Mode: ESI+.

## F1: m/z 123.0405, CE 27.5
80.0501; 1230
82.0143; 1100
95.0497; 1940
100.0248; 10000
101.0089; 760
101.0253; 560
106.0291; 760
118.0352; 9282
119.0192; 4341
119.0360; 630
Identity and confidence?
Reads as magnesium adduct ion (MgC4H7N2O+). (p = 0.82).

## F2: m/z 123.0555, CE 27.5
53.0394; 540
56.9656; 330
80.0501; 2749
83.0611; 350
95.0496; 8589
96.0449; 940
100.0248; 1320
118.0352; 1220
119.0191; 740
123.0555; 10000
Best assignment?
The ion is C6H7N2O+.

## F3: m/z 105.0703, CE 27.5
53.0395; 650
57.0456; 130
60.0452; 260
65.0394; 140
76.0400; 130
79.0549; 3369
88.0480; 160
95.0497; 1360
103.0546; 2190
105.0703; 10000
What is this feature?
Low-mass fragments fit 103.0546 C8H7+, 79.0549 C6H7+.

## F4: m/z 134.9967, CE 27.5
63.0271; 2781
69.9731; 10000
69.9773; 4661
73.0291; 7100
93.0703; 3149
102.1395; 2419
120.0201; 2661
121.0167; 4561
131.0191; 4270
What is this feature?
Unassigned.

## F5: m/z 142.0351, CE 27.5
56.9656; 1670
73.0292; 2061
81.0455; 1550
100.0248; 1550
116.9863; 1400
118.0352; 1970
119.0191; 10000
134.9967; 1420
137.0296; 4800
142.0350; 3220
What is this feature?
Reads as magnesium adduct ion (MgC4H8NO3+). (p = 0.57).

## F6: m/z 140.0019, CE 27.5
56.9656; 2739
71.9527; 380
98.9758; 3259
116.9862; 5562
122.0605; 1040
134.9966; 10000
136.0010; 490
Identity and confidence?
Reads as inorganic or metal-containing ion. (p = 0.80).

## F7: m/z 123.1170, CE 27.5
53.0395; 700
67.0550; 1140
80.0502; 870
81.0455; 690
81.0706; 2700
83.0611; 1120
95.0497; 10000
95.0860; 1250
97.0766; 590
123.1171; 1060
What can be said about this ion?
Ion formula probably C9H15+. The call may need more than this one scan.

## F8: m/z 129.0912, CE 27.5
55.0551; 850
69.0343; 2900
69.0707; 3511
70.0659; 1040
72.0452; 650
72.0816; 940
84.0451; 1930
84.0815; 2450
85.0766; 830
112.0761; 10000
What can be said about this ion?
Precursor loses C2H4O2 to 69.0707. Low-mass fragments fit 85.0766 C4H9N2+, 84.0815 C5H10N+, 84.0451 C4H6NO+, 72.0816 C4H10N+, 72.0452 C3H6NO+, 70.0659 C4H8N+, 69.0707 C5H9+. Commonly read as 84.0815 (lysine or pipecolate immonium), 84.0451 (glutamate or glutamine fragment), though other structures fit.

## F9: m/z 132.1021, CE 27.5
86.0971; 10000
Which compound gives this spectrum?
[M+H]+ of C6H13NO2; a weak lead is Leucine, CC(C)CC(N)C(=O)O or something close to it. Likely class: Carboxylic acids and derivatives. (p = 0.56).
Candidates for C6H13NO2 [M+H]+, with the chance of each: Leucine, CC(C)CC(N)C(=O)O, p=0.56; Isoleucine, CCC(C)C(N)C(=O)O, p=0.08; other, p=0.36
Annotated peaks: 86.0971 C5H12N+

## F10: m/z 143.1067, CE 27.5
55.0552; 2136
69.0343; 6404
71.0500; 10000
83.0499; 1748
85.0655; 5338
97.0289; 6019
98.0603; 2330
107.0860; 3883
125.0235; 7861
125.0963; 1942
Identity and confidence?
Precursor loses H2O to 125.0963, 2 H2O to 107.0860. Low-mass fragments fit 125.0963 C8H13O+, 98.0603 C5H8NO+, 85.0655 C5H9O+, 83.0499 C5H7O+, 71.0500 C4H7O+.

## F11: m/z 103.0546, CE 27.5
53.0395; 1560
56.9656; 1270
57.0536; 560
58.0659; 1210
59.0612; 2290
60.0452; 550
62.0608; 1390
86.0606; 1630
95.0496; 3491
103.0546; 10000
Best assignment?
Ion formula probably C8H7+. The call may need more than this one scan.

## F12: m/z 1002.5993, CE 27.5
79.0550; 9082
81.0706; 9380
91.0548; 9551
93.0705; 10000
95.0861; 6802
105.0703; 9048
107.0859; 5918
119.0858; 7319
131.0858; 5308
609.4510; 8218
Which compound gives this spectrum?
Ion formula probably C51H88NO18+. (p = 0.63).
Annotated peaks: 609.4510 C39H61O5+; 131.0858 C10H11+; 119.0858 C9H11+; 107.0859 C8H11+; 105.0703 C8H9+; 95.0861 C7H11+; 93.0705 C7H9+; 91.0548 C7H7+; 81.0706 C6H9+; 79.0550 C6H7+

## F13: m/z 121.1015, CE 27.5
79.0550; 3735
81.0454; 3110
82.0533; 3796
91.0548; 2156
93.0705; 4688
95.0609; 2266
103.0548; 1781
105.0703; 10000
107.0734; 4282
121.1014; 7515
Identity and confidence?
Ion formula probably C9H13+. (p = 0.81).
Candidates, with the chance of each: 2,6-dimethylhept-5-en-3-yn-2-ol, CC(C)=CC#CC(C)(C)O as [M+H-H2O]+, p=0.09; 1,2,4-Trimethylbenzene, Cc1ccc(C)c(C)c1 as [M+H]+, p=0.05; 2-methylocta-3,5,7-trien-2-ol, C=CC=CC=CC(C)(C)O as [M+H-H2O]+, p=0.03; other, p=0.83
Annotated peaks: 121.1014 C9H13+ precursor; 105.0703 C8H9+; 93.0705 C7H9+; 91.0548 C7H7+; 79.0550 C6H7+

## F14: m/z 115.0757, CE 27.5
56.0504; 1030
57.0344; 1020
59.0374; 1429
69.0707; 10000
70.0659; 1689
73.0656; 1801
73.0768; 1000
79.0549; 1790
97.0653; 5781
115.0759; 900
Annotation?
Precursor loses H2O to 97.0653, 2 H2O to 79.0549, C2H2O to 73.0656, CH2O2 to 69.0707. Low-mass fragments fit 97.0653 C6H9O+, 73.0768 C3H9N2+, 73.0656 C4H9O+, 70.0659 C4H8N+, 69.0707 C5H9+. Commonly read as 70.0659 (proline immonium), though other structures fit.

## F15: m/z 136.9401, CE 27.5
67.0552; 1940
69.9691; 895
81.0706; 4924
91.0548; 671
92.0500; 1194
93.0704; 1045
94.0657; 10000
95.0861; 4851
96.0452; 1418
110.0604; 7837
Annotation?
Unassigned.

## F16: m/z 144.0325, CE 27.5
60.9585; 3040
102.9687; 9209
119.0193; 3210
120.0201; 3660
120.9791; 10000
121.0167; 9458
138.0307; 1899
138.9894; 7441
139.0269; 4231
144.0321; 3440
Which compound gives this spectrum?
No confident match or formula.

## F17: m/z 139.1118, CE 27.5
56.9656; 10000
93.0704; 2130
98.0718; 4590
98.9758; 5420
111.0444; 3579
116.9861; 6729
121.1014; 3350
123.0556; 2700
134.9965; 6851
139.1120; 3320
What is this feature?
Ion formula probably C9H15O+. The call may need more than this one scan. Much of the strong signal is not assigned to this ion.

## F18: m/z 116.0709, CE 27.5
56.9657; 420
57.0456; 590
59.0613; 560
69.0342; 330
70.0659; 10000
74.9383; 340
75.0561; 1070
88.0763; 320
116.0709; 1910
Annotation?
Tentatively Proline, O=C(O)C1CCCN1 (C5H9NO2, [M+H]+). (p = 0.62).
Candidates for C5H9NO2 [M+H]+, with the chance of each: Proline, O=C(O)C1CCCN1, p=0.62; 2-(prop-1-enylamino)acetic acid, CC=CNCC(=O)O, p=0.05; other, p=0.33
Annotated peaks: 116.0709 C5H10NO2+ precursor; 70.0659 C4H8N+

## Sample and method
Species named by the depositors: Causonis japonica
Instrument: Q Exactive
Data set: Reference metabolome of Causonis japonica, several tissues, redundant spectra removed
